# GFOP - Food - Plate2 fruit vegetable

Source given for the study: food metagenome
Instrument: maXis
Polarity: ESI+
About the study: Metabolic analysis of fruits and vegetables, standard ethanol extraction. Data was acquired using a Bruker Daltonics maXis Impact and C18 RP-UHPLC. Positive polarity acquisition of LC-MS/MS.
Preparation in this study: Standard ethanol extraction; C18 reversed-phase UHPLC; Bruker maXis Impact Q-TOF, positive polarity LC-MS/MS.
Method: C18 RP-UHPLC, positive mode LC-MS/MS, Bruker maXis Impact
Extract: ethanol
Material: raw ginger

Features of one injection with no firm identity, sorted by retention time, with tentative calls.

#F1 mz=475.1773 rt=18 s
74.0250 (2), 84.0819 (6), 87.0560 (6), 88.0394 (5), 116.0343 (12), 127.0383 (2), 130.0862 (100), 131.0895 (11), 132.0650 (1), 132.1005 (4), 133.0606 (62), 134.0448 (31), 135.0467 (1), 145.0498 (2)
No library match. Ranked ion formulas (unconfirmed): C21H27N6O5S+ (92% of fragment height). Fragments with one fitting formula: 116.0343 C4H6NO3+, 88.0394 C3H6NO2+, 87.0560 C3H7N2O+.

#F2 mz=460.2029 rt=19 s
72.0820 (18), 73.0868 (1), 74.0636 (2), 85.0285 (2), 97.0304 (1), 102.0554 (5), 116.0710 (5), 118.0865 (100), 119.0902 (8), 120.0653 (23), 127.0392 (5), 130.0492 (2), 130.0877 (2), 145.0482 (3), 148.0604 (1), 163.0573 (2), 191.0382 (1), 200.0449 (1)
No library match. No formula scored well. Fragments with one fitting formula: 120.0653 C4H10NO3+, 118.0865 C5H12NO2+, 102.0554 C4H8NO2+.

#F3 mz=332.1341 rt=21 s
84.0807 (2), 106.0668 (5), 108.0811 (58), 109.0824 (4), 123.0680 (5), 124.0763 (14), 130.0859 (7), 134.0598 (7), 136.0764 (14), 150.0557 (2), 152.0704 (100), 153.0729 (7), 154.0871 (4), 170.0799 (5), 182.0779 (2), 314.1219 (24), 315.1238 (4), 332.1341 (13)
[M+H]+ of C14H21NO8; a weak lead is Pyridoxine + O-Hex, Cc1ncc(COC2OC(CO)C(O)C(O)C2O)c(CO)c1O or something close to it. Likely class: Pyridines and derivatives.
Annotated peaks: 108.0811 C7H10N+ | 124.0763 C7H10NO+ | 130.0859 C6H12NO2+ | 134.0598 C8H8NO+ | 136.0764 C8H10NO+ | 152.0704 C8H10NO2+ | 154.0871 C8H12NO2+ | 332.1341 C14H22NO8+ (precursor)
Possible structures for C14H21NO8 [M+H]+ (probability): 24% Pyridoxine + O-Hex, Cc1ncc(COC2OC(CO)C(O)C(O)C2O)c(CO)c1O | 6% Cc1ncc(COCC2OC(O)C(O)C(O)C2O)c(CO)c1O | 4% Cc1ncc(COC2(CO)OC(CO)C(O)C2O)c(CO)c1O | 66% something else

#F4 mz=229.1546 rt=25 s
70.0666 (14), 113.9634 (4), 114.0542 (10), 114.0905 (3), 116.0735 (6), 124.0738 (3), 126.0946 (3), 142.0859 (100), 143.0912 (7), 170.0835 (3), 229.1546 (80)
Tentative composition C11H21N2O3+. This spectrum alone may not be enough to confirm it.
Annotated peaks: 142.0859 C7H12NO2+ loss of C4H9NO | 229.1546 C11H21N2O3+ (precursor)
Possible structures for C11H20N2O3 [M+H]+ (probability): 38% Tmap, CC(C(=O)N1CCCC1C(=O)[O-])[N+](C)(C)C | 62% something else

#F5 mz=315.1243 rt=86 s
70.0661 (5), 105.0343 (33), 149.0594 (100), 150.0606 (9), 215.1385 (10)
[M+H]+ of C18H18O5; probably Diethylene glycol dibenzoate, O=C(OCCOCCOC(=O)c1ccccc1)c1ccccc1 or a near isomer.
Annotated peaks: 105.0343 C7H5O+ | 149.0594 C9H9O2+
Possible structures for C18H18O5 [M+H]+ (probability): 42% Diethylene glycol dibenzoate, O=C(OCCOCCOC(=O)c1ccccc1)c1ccccc1 | 58% something else

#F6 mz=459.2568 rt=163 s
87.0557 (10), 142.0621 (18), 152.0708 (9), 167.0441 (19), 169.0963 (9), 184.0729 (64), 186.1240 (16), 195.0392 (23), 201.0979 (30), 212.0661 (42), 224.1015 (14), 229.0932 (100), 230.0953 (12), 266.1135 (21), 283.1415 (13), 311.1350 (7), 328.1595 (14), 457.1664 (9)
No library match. No formula scored well. Fragments with one fitting formula: 152.0708 C8H10NO2+, 87.0557 C3H7N2O+.

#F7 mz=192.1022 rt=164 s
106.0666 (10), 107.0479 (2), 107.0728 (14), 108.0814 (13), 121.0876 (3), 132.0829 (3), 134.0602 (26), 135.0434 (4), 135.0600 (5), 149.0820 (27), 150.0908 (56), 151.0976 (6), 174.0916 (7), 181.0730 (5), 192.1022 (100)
Ion formula C11H14NO2+; adduct and structure open. Likely class: Pyridines and derivatives. This scan alone may not settle the call.
Annotated peaks: 107.0728 C7H9N+• | 108.0814 C7H10N+ loss of C4H4O2 | 134.0602 C8H8NO+ loss of C3H6O | 150.0908 C9H12NO+ loss of C2H2O | 174.0916 C11H12NO+ loss of H2O | 192.1022 C11H14NO2+ (precursor)

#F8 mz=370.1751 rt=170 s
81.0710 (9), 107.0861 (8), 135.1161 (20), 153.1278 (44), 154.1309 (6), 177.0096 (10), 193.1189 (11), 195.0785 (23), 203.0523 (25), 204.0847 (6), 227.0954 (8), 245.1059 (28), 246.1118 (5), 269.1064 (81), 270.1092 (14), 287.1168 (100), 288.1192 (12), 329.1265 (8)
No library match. No formula scored well. Fragments with one fitting formula: 153.1278 C10H17O+, 107.0861 C8H11+.

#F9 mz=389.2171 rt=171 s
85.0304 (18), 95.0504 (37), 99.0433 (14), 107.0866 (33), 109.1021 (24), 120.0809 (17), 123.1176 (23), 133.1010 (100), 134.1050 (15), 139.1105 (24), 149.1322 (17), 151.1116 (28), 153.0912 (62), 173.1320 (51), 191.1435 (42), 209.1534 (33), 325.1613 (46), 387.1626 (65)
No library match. No formula scored well. Neutral losses: C6H12O6 to 209.1534. Fragments with one fitting formula: 149.1322 C11H17+, 133.1010 C10H13+, 123.1176 C9H15+, 120.0809 C8H10N+, 109.1021 C8H13+, 107.0866 C8H11+. Commonly read as 120.0809 (phenylalanine immonium), though other structures fit.

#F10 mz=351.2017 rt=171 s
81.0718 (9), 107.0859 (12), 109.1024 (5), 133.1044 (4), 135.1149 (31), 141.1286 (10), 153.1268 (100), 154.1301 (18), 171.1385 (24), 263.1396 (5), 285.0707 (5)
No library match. No formula scored well. Neutral losses: C6H12O6 to 171.1385. Fragments with one fitting formula: 171.1385 C10H19O2+, 107.0859 C8H11+.

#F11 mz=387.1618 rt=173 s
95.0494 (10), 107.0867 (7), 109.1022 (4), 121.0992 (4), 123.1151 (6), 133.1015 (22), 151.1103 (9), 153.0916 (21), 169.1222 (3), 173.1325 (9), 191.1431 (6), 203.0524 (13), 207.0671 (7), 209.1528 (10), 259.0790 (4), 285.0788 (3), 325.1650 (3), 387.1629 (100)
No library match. No formula scored well. Fragments with one fitting formula: 173.1325 C13H17+, 133.1015 C10H13+, 109.1022 C8H13+, 95.0494 C6H7O+.

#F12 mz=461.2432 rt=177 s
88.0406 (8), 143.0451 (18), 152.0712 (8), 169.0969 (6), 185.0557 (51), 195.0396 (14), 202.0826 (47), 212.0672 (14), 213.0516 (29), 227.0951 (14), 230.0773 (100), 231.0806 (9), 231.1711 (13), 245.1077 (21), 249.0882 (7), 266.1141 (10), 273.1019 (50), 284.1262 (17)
Tentative composition C19H34N5O8+. What was isolated is the M+1 isotope of that ion.

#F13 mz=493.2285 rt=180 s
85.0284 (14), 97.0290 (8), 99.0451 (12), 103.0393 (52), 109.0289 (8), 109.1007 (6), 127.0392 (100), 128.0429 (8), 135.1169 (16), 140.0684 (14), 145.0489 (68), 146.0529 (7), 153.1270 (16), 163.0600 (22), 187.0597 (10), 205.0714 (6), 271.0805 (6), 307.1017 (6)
C22H37O12+; most likely C22H36O12 as [M+H]+. No structure assigned. Likely class: Saccharolipids.
Annotated peaks: 85.0284 C4H5O2+ | 97.0290 C5H5O2+ | 99.0451 C5H7O2+ | 103.0393 C4H7O3+ | 109.0289 C6H5O2+ | 109.1007 C8H13+ | 127.0392 C6H7O3+ | 135.1169 C10H15+ | 153.1270 C10H17O+ | 163.0600 C6H11O5+ | 187.0597 C8H11O5+ | 205.0714 C8H13O6+

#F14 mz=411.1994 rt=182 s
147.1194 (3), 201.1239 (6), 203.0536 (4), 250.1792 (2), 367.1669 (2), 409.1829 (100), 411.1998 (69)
Tentative composition C19H32NaO8+.

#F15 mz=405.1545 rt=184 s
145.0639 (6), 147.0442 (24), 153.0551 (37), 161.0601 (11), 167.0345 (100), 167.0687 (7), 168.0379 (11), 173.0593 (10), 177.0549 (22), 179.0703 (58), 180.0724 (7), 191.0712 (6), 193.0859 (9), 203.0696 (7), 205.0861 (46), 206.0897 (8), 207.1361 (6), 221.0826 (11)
C21H25O8+; most likely C21H24O8 as [M+H]+. No structure assigned.
Annotated peaks: 147.0442 C9H7O2+ | 153.0551 C8H9O3+ | 161.0601 C10H9O2+ | 167.0345 C8H7O4+ | 173.0593 C11H9O2+ | 177.0549 C10H9O3+ | 179.0703 C10H11O3+ | 191.0712 C11H11O3+ | 193.0859 C11H13O3+ | 205.0861 C12H13O3+

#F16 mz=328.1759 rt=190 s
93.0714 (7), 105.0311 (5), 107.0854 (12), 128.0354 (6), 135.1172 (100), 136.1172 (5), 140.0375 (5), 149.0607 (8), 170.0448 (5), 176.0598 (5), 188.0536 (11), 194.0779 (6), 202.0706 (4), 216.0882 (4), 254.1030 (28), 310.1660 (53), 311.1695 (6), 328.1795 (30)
C16H26NO6+; most likely C16H25NO6 as [M+H]+. No structure assigned.
Annotated peaks: 107.0854 C8H11+ | 128.0354 C5H6NO3+ | 135.1172 C10H15+ | 149.0607 C9H9O2+ | 170.0448 C7H8NO4+ | 216.0882 C9H14NO5+ | 254.1030 C12H16NO5+ loss of C4H10O | 310.1660 C16H24NO5+ loss of H2O | 328.1795 C16H26NO6+ (precursor)

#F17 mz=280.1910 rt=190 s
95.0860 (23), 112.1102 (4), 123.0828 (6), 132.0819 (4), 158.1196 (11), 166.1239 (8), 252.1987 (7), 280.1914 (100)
Tentative composition C16H26NO3+.
Annotated peaks: 95.0860 C7H11+ | 132.0819 C9H10N+ | 166.1239 C10H16NO+ | 280.1914 C16H26NO3+ (precursor)
Possible structures for C16H25NO3 [M+H]+ (probability): 11% CC1CCC(NC(=O)C2CC3CCC2C3)(C(=O)O)CC1 | 89% something else

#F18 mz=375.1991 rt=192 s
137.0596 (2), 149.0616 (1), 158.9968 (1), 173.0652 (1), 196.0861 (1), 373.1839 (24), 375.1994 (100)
Ion formula C16H32NaO8+; adduct and structure open. Another ion of the same compound would help confirm this.

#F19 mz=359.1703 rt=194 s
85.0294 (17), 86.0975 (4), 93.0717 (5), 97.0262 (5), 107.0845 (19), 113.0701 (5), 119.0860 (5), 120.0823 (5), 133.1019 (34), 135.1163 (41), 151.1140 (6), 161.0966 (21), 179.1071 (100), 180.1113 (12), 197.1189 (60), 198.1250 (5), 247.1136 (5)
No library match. No formula scored well. Neutral losses: C6H12O6 to 179.1071. Fragments with one fitting formula: 133.1019 C10H13+, 119.0860 C9H11+, 85.0294 C4H5O2+.

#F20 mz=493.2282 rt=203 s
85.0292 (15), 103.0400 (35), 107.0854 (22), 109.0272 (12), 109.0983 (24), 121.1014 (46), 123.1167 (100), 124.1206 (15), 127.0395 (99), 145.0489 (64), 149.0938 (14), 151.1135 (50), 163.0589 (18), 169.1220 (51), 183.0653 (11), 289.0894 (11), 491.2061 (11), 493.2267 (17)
C22H37O12+; most likely C22H36O12 as [M+H]+. No structure assigned.
Annotated peaks: 85.0292 C4H5O2+ | 103.0400 C4H7O3+ | 107.0854 C8H11+ | 121.1014 C9H13+ | 123.1167 C9H15+ | 127.0395 C6H7O3+ | 169.1220 C10H17O2+ | 183.0653 C9H11O4+ | 493.2267 C22H37O12+ (precursor)

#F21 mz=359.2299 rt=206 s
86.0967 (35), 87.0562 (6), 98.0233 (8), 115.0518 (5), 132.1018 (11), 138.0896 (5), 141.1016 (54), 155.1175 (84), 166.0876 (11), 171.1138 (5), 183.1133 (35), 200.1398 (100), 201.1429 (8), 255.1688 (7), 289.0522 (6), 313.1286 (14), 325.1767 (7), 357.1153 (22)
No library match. No formula scored well. Fragments with one fitting formula: 98.0233 C4H4NO2+, 87.0562 C3H7N2O+, 86.0967 C5H12N+. Commonly read as 86.0967 (leucine or isoleucine immonium), though other structures fit.

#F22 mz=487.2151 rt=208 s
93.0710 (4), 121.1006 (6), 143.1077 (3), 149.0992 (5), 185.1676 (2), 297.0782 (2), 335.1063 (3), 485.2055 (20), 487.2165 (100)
Tentative composition C21H36NaO11+. This scan alone may not settle the call.

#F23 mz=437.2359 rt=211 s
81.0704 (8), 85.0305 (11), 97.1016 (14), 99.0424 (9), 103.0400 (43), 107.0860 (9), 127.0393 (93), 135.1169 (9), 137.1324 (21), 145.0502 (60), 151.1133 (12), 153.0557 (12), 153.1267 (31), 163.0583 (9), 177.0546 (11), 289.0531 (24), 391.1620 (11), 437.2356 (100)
Tentative composition C18H38NaO10+. Another ion of the same compound would help confirm this.
Annotated peaks: 81.0704 C6H9+ | 97.1016 C7H13+ | 99.0424 C3H8NaO2+ | 103.0400 C4H7O3+ | 107.0860 C8H11+ | 127.0393 C6H7O3+ | 135.1169 C10H15+ | 137.1324 C10H17+ | 145.0502 C6H9O4+ | 153.0557 C8H9O3+ | 177.0546 C10H9O3+ | 437.2356 C18H38NaO10+ (precursor)

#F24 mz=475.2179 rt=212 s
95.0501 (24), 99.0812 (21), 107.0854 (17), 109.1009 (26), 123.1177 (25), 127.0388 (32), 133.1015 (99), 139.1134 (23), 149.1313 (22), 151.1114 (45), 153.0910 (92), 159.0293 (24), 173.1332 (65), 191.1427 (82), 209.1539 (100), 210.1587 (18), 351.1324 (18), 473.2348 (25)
C22H35O11+; most likely C22H34O11 as [M+H]+. No structure assigned.
Annotated peaks: 95.0501 C6H7O+ | 99.0812 C6H11O+ | 107.0854 C8H11+ | 109.1009 C8H13+ | 123.1177 C9H15+ | 127.0388 C6H7O3+ | 133.1015 C10H13+ | 151.1114 C10H15O+ | 153.0910 C9H13O2+ | 159.0293 C6H7O5+ | 173.1332 C13H17+ | 191.1427 C13H19O+ | 209.1539 C13H21O2+

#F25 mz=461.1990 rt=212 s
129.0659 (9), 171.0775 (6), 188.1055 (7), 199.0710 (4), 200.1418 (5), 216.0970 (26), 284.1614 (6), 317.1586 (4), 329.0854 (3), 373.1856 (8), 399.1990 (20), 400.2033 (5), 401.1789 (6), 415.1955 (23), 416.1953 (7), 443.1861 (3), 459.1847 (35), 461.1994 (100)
C19H34NaO11+; most likely C19H34O11 as [M+Na]+. No structure assigned. Another ion of the same compound would help confirm this.
Annotated peaks: 317.1586 C13H26NaO7+ | 329.0854 C12H18NaO9+ | 399.1990 C18H32NaO8+ loss of CH2O3 | 401.1789 C17H30NaO9+ loss of C2H4O2 | 415.1955 C18H32NaO9+ loss of CH2O2 | 461.1994 C19H34NaO11+ (precursor)
